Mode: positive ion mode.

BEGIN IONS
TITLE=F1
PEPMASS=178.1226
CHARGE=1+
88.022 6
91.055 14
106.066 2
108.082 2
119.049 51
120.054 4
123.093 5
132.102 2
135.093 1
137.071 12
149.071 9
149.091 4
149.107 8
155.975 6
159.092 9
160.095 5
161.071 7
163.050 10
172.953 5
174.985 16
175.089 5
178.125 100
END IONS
Mass differences fit C3H9N to 119.049. Fragments with one fitting formula: 149.107 C9H13N2+, 91.055 C7H7+. Commonly read as 91.055 (benzyl or tropylium), though other structures fit. Formula: undetermined. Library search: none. RT 1.5 min.

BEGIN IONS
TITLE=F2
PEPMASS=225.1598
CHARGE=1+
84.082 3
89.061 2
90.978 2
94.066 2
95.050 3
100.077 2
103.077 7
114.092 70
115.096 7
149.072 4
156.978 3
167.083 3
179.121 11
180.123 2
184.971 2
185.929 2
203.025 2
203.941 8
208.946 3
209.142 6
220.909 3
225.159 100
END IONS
Best ion formula, uncertain: C12H21N2O2+. RT 1.5 min.
Peaks: 95.050 C6H7O+; 114.092 C6H12NO+; 225.159 precursor

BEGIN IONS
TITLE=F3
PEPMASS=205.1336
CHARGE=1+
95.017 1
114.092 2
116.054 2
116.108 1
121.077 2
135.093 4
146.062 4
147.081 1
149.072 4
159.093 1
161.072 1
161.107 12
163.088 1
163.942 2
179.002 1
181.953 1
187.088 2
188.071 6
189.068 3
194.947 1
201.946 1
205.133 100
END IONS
Composition C12H17N2O+; not identified further. This scan alone may not settle the call. RT 1.5 min.

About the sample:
Source: Homo sapiens
Instrument: Q Exactive
Study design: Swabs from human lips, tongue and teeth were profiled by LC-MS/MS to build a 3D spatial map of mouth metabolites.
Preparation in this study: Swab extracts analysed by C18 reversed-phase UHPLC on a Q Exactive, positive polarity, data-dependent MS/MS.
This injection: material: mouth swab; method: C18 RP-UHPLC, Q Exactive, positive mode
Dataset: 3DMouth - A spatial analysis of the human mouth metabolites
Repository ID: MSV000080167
